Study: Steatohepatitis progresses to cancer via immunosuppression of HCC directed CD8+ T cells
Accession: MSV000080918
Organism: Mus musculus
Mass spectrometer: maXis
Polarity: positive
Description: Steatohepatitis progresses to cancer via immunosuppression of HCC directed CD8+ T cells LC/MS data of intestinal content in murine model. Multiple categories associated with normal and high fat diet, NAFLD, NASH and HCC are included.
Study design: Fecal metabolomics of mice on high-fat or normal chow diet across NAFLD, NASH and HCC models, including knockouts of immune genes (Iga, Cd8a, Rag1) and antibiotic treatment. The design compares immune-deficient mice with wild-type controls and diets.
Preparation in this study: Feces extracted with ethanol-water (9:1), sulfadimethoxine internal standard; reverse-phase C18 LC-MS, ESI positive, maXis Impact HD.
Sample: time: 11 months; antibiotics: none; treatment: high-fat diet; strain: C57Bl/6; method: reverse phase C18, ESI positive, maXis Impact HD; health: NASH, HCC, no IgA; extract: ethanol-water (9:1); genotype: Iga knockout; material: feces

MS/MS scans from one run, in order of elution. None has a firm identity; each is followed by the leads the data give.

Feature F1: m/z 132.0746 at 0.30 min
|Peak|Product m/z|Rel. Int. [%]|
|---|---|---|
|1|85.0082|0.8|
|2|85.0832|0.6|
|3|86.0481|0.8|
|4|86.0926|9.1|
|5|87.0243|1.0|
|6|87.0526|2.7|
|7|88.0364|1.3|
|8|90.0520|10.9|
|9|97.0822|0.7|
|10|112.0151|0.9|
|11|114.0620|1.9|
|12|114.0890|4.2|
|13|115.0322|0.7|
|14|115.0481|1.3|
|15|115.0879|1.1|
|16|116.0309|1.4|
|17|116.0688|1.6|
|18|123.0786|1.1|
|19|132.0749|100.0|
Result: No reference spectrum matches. No confident formula. Precursor loses NH3 to 115.0481, CH3NO to 87.0526.

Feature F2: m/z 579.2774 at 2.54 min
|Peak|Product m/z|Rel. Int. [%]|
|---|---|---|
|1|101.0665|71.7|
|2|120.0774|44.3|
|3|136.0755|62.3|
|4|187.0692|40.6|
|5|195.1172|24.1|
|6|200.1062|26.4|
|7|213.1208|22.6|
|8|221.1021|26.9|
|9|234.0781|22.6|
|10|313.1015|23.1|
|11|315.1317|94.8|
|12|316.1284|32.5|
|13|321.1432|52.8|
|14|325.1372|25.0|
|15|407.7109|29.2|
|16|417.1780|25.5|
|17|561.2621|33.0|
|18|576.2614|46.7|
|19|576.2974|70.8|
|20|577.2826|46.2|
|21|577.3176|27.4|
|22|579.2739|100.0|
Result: C26H39N6O9+; most likely C26H38N6O9 as [M+H]+. No structure assigned. A better scan would help confirm this. Estimated probability 0.79.
Annotated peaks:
136.0755 C8H10NO+
187.0692 C7H11N2O4+
200.1062 C13H14NO+
213.1208 C10H17N2O3+
221.1021 C10H13N4O2+
321.1432 C16H21N2O5+
561.2621 C26H37N6O8+
579.2739 precursor

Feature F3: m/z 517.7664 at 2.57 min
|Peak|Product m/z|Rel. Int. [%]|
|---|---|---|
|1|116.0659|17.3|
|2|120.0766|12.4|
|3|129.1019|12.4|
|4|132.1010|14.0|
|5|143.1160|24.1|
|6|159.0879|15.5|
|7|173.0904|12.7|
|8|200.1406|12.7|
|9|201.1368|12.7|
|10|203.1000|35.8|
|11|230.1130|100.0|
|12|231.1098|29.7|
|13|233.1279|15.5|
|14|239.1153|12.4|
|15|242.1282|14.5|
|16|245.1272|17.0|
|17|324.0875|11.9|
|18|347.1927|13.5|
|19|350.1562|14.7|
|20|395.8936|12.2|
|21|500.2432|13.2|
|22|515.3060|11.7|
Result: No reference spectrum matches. No confident formula. By mass alone: 173.0904 C7H13N2O3+, 132.1010 C6H14NO2+, 129.1019 C6H13N2O+.

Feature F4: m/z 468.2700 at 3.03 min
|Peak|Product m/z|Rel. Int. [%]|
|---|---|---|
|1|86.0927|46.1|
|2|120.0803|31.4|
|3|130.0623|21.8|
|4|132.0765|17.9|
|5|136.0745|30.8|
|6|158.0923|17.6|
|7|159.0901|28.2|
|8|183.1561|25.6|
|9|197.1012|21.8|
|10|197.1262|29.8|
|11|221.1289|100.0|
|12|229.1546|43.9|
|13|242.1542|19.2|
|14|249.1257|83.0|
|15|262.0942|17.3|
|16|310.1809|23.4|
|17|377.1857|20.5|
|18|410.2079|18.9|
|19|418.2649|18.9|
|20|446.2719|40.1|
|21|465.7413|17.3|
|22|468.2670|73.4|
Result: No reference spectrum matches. No confident formula. By mass alone: 159.0901 C10H11N2+, 136.0745 C8H10NO+, 120.0803 C8H10N+. Possible markers: 159.0901 (tryptophan immonium), 136.0745 (tyrosine immonium), 120.0803 (phenylalanine immonium).

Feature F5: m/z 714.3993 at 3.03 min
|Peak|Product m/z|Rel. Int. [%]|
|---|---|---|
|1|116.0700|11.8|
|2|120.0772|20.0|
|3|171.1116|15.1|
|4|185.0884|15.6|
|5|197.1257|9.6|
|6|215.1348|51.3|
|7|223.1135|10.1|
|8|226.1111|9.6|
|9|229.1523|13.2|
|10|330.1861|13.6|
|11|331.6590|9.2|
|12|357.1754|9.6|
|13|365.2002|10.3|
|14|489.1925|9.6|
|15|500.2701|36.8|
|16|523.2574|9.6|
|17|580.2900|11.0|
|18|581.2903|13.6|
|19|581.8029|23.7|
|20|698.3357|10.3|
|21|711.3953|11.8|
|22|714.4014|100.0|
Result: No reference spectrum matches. No confident formula. By mass alone: 171.1116 C8H15N2O2+, 116.0700 C5H10NO2+.

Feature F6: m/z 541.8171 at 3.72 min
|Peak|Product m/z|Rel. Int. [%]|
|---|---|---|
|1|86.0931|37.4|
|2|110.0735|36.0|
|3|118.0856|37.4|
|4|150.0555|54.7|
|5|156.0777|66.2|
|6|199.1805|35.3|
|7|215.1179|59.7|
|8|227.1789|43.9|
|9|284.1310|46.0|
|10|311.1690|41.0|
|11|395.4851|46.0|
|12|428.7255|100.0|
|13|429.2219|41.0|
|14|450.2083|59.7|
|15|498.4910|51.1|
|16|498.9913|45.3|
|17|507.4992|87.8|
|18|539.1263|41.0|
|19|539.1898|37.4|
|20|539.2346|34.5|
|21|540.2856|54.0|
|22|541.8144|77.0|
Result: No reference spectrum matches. No confident formula. By mass alone: 118.0856 C5H12NO2+.

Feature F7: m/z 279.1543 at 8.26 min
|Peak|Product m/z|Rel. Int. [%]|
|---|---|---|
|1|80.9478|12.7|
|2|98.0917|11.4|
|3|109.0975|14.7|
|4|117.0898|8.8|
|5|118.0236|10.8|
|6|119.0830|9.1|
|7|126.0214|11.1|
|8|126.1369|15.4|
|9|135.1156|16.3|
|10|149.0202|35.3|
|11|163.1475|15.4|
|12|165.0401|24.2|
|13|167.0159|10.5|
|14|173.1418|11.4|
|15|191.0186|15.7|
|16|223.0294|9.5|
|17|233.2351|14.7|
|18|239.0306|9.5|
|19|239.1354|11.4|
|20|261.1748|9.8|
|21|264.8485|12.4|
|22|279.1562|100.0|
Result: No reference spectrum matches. No confident formula. By mass alone: 163.1475 C12H19+, 135.1156 C10H15+.

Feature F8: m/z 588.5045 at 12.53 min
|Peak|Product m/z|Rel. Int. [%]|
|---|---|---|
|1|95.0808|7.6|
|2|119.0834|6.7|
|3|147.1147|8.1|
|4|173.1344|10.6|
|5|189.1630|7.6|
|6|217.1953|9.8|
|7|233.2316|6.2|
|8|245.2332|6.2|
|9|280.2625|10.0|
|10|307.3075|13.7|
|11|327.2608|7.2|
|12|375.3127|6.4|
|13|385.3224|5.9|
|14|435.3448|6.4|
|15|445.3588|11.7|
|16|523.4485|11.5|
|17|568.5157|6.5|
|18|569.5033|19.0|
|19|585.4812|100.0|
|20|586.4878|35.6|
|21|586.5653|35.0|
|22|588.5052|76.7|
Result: Tentative composition C38H67O4+. What was isolated is the M+1 isotope of that ion.

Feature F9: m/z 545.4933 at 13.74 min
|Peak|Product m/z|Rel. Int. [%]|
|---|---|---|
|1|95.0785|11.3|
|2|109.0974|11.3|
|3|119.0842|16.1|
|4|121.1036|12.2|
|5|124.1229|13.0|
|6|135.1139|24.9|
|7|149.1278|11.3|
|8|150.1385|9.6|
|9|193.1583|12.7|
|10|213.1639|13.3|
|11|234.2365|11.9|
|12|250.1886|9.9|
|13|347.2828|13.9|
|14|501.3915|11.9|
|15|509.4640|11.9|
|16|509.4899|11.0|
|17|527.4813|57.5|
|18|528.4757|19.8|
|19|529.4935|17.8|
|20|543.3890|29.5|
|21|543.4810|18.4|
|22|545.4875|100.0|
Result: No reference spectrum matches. No confident formula. Precursor loses H2O to 527.4813. By mass alone: 119.0842 C9H11+.

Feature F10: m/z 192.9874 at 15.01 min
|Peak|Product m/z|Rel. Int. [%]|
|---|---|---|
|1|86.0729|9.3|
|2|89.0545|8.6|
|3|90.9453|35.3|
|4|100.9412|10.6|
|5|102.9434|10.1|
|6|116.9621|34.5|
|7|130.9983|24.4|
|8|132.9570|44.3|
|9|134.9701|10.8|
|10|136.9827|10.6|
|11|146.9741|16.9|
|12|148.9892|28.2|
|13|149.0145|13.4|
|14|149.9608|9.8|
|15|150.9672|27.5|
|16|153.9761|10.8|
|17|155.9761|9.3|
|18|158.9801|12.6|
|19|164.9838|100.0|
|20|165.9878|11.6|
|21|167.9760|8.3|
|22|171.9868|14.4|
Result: Likely inorganic or metal-containing ion. Estimated probability 0.65.

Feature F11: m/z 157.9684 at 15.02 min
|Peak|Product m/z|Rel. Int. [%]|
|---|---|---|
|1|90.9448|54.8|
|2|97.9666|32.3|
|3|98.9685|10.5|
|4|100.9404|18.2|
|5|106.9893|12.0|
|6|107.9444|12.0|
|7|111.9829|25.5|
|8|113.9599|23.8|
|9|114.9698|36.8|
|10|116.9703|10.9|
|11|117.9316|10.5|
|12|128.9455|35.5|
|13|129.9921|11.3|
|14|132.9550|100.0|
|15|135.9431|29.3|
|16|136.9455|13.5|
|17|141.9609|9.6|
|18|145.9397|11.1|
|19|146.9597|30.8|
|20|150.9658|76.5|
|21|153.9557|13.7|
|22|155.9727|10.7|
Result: Likely inorganic or metal-containing ion. Estimated probability 0.65.

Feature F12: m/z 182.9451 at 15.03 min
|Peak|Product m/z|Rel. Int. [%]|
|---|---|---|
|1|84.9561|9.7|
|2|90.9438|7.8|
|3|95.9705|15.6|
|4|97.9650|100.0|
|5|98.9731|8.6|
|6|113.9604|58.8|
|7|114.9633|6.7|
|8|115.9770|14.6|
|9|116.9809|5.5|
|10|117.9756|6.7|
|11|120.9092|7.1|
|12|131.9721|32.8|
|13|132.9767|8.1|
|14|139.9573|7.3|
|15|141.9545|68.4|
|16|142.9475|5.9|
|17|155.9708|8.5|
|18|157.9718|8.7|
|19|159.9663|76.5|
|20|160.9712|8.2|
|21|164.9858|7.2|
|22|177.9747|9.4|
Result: Tentative composition C5HClNaO4+. Much of the strong signal is not assigned to this ion.
